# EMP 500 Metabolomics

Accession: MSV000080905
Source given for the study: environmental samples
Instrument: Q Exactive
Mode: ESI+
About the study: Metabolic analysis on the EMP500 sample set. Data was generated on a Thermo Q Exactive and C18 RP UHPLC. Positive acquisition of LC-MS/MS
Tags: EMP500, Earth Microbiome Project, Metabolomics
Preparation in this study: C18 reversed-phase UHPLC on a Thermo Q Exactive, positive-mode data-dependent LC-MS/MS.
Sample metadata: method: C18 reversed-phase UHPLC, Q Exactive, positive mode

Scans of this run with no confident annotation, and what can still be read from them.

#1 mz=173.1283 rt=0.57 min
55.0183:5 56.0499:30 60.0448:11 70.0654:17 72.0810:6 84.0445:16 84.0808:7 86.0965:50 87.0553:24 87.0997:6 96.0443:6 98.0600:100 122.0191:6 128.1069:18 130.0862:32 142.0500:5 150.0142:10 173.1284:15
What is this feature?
Best ion formula, uncertain: C8H17N2O2+. (p = 0.67).
Peaks:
- 173.1284 = C8H17N2O2+ (precursor)
- 130.0862 = C6H12NO2+ (C2H5N lost)
- 128.1069 = C7H14NO+ (CH3NO lost)
- 98.0600 = C5H8NO+ (C3H9NO lost)
- 96.0443 = C5H6NO+ (C3H11NO lost)
- 87.0553 = C3H7N2O+ (C5H10O lost)
- 86.0965 = C5H12N+ (C3H5NO2 lost)
- 84.0808 = C5H10N+ (C3H7NO2 lost)
- 84.0445 = C4H6NO+ (C4H11NO lost)
- 72.0810 = C4H10N+
- 70.0654 = C4H8N+
- 60.0448 = C2H6NO+
- 56.0499 = C3H6N+
- 55.0183 = C3H3O+

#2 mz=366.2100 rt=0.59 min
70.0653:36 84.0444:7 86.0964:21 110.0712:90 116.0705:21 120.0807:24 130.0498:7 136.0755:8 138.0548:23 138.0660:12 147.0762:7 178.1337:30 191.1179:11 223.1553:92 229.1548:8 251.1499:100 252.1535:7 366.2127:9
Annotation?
Best ion formula, uncertain: C14H33NNaO8+. This ion alone may not settle the call. (p = 0.87).
Peaks:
- 366.2127 = C14H33NNaO8+ (precursor)
- 138.0548 = C7H8NO2+
- 136.0755 = C8H10NO+
- 130.0498 = C5H8NO3+
- 120.0807 = C8H10N+
- 116.0705 = C5H10NO2+
- 86.0964 = C5H12N+
- 84.0444 = C4H6NO+
- 70.0653 = C4H8N+

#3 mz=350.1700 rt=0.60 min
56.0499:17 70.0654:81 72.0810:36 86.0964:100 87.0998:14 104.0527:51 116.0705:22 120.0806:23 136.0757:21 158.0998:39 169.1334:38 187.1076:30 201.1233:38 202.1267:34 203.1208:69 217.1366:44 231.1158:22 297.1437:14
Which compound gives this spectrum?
Best ion formula, uncertain: C17H24N3O5+. This spectrum alone may not be enough to confirm it. (p = 0.56).
Peaks:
- 297.1437 = C14H21N2O5+ (C3H3N lost)
- 201.1233 = C9H17N2O3+
- 187.1076 = C8H15N2O3+
- 169.1334 = C9H17N2O+
- 136.0757 = C8H10NO+
- 120.0806 = C8H10N+
- 116.0705 = C5H10NO2+
- 86.0964 = C5H12N+
- 72.0810 = C4H10N+
- 70.0654 = C4H8N+
- 56.0499 = C3H6N+
Candidates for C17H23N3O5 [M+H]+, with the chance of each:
- Pro-Tyr-Ala, CC(NC(=O)C(Cc1ccc(O)cc1)NC(=O)C1CCCN1)C(=O)O (35%)
- other (65%)

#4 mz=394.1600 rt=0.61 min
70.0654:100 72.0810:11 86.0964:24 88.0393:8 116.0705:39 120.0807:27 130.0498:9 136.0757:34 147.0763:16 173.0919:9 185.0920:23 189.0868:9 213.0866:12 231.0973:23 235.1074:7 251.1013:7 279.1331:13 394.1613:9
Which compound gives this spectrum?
Tentatively Asp-Pro-Tyr, NC(CC(=O)O)C(=O)N1CCCC1C(=O)NC(Cc1ccc(O)cc1)C(=O)O or a related isomer (C18H23N3O7, [M+H]+). (p = 0.52).
Peaks:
- 394.1613 = C18H24N3O7+ (precursor)
- 279.1331 = C14H19N2O4+
- 235.1074 = C12H15N2O3+
- 231.0973 = C9H15N2O5+
- 213.0866 = C9H13N2O4+
- 189.0868 = C7H13N2O4+
- 185.0920 = C8H13N2O3+
- 173.0919 = C7H13N2O3+
- 147.0763 = C5H11N2O3+
- 136.0757 = C8H10NO+
- 130.0498 = C5H8NO3+
- 120.0807 = C8H10N+
- 116.0705 = C5H10NO2+
- 88.0393 = C3H6NO2+
- 86.0964 = C5H12N+
- 72.0810 = C4H10N+
- 70.0654 = C4H8N+
Candidates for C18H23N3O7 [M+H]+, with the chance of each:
- Asp-Pro-Tyr, NC(CC(=O)O)C(=O)N1CCCC1C(=O)NC(Cc1ccc(O)cc1)C(=O)O (38%)
- Asp-Tyr-Pro, NC(CC(=O)O)C(=O)NC(Cc1ccc(O)cc1)C(=O)N1CCCC1C(=O)O (3%)
- other (59%)

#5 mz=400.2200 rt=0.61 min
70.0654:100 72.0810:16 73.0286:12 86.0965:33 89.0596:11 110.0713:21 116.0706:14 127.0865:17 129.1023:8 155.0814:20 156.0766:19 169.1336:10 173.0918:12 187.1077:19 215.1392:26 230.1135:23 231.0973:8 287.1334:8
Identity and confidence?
C17H30N5O6+; most likely C17H29N5O6 as [M+H]+. No structure assigned. (p = 0.88).
Peaks:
- 231.0973 = C9H15N2O5+
- 230.1135 = C9H16N3O4+
- 215.1392 = C10H19N2O3+
- 187.1077 = C8H15N2O3+
- 173.0918 = C7H13N2O3+
- 169.1336 = C9H17N2O+
- 156.0766 = C6H10N3O2+
- 155.0814 = C7H11N2O2+
- 129.1023 = C6H13N2O+
- 127.0865 = C6H11N2O+
- 116.0706 = C5H10NO2+
- 110.0713 = C5H8N3+
- 89.0596 = C4H9O2+
- 86.0965 = C5H12N+
- 73.0286 = C3H5O2+
- 72.0810 = C4H10N+
- 70.0654 = C4H8N+

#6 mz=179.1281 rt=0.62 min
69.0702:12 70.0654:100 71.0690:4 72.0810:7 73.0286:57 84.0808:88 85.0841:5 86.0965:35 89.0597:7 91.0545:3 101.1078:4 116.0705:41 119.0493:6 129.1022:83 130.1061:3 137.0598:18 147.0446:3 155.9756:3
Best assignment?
Low-mass fragments fit 89.0597 C4H9O2+, 86.0965 C5H12N+, 84.0808 C5H10N+, 72.0810 C4H10N+, 70.0654 C4H8N+.

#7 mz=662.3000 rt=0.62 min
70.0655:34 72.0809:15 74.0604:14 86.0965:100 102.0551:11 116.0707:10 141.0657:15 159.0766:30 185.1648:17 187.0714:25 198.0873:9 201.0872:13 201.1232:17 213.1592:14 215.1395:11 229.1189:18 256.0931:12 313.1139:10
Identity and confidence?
Low-mass fragments fit 159.0766 C6H11N2O3+, 141.0657 C6H9N2O2+, 116.0707 C5H10NO2+, 102.0551 C4H8NO2+, 86.0965 C5H12N+, 74.0604 C3H8NO+, 72.0809 C4H10N+, 70.0655 C4H8N+.

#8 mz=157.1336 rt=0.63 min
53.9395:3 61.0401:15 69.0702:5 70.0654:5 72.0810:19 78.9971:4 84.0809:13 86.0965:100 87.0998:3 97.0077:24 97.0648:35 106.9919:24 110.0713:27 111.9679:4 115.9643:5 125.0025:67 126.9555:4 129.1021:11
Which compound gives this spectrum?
Best ion formula, uncertain: C8H17N2O+. (p = 0.59).
Peaks:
- 129.1021 = C6H13N2O+ (C2H4 lost)
- 97.0648 = C6H9O+ (C2H8N2 lost)
- 86.0965 = C5H12N+ (C3H5NO lost)
- 84.0809 = C5H10N+ (C3H7NO lost)
- 72.0810 = C4H10N+ (C4H7NO lost)
- 70.0654 = C4H8N+ (C4H9NO lost)
- 69.0702 = C5H9+ (C3H8N2O lost)

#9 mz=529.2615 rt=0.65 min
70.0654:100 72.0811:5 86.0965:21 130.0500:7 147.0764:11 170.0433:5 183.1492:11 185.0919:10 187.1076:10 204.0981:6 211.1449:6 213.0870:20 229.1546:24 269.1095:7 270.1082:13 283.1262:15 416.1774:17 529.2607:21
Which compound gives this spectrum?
Low-mass fragments fit 147.0764 C5H11N2O3+, 130.0500 C5H8NO3+, 86.0965 C5H12N+, 72.0811 C4H10N+, 70.0654 C4H8N+.

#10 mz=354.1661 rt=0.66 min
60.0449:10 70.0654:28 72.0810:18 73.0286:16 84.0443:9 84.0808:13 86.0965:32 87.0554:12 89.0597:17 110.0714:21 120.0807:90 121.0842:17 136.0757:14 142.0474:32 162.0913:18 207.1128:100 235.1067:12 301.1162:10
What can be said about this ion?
Tentatively Ser-Phe-Thr, CC(O)C(NC(=O)C(Cc1ccccc1)NC(=O)C(N)CO)C(=O)O or a related isomer (C16H23N3O6, [M+H]+). Likely class: Polypeptides. (p = 0.51).
Peaks:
- 235.1067 = C12H15N2O3+
- 207.1128 = C11H15N2O2+
- 162.0913 = C10H12NO+
- 136.0757 = C8H10NO+
- 120.0807 = C8H10N+
- 110.0714 = C5H8N3+
- 89.0597 = C4H9O2+
- 87.0554 = C3H7N2O+
- 86.0965 = C5H12N+
- 84.0808 = C5H10N+
- 84.0443 = C4H6NO+
- 73.0286 = C3H5O2+
- 72.0810 = C4H10N+
- 70.0654 = C4H8N+
- 60.0449 = C2H6NO+
Candidates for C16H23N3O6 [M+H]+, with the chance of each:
- Ser-Phe-Thr, CC(O)C(NC(=O)C(Cc1ccccc1)NC(=O)C(N)CO)C(=O)O (51%)
- Phe-Ser-Thr, CC(O)C(NC(=O)C(CO)NC(=O)C(N)Cc1ccccc1)C(=O)O (4%)
- other (45%)

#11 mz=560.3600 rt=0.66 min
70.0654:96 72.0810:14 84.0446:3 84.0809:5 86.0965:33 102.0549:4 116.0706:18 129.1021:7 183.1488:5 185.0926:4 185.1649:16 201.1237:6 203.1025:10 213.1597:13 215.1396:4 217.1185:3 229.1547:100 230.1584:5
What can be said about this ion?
Best ion formula, uncertain: C29H54NO7S+. This spectrum alone may not be enough to confirm it. (p = 0.64)

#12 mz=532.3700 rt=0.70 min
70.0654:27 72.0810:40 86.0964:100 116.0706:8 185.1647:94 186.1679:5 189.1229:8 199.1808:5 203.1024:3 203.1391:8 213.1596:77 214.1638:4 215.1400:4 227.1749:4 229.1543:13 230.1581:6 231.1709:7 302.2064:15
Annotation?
Low-mass fragments fit 116.0706 C5H10NO2+, 86.0964 C5H12N+, 72.0810 C4H10N+, 70.0654 C4H8N+.

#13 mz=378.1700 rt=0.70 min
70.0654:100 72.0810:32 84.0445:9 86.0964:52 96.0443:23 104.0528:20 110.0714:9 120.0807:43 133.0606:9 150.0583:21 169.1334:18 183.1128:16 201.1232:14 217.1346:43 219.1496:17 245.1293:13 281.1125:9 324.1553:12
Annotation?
Best ion formula, uncertain: C15H28N3O6S+. (p = 0.69).
Peaks:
- 324.1553 = C15H22N3O5+ (H6OS lost)
- 281.1125 = C13H17N2O5+ (C2H11NOS lost)
- 245.1293 = C14H17N2O2+
- 219.1496 = C13H19N2O+
- 201.1232 = C9H17N2O3+
- 183.1128 = C9H15N2O2+
- 169.1334 = C9H17N2O+
- 150.0583 = C5H12NO2S+
- 133.0606 = C4H9N2O3+
- 120.0807 = C8H10N+
- 110.0714 = C5H8N3+
- 104.0528 = C4H10NS+
- 96.0443 = C5H6NO+
- 86.0964 = C5H12N+
- 84.0445 = C4H6NO+
- 72.0810 = C4H10N+
- 70.0654 = C4H8N+

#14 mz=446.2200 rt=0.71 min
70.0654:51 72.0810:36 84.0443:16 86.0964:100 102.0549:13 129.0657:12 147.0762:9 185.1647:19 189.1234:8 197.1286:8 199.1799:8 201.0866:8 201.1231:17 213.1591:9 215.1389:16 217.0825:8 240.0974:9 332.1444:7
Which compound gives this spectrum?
Low-mass fragments fit 147.0762 C5H11N2O3+, 129.0657 C5H9N2O2+, 102.0549 C4H8NO2+, 86.0964 C5H12N+, 84.0443 C4H6NO+, 72.0810 C4H10N+, 70.0654 C4H8N+.

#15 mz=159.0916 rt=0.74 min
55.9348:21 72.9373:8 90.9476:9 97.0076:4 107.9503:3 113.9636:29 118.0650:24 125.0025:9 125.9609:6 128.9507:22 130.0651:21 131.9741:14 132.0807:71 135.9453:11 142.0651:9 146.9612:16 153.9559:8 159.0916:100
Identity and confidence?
The ion is C10H11N2+.
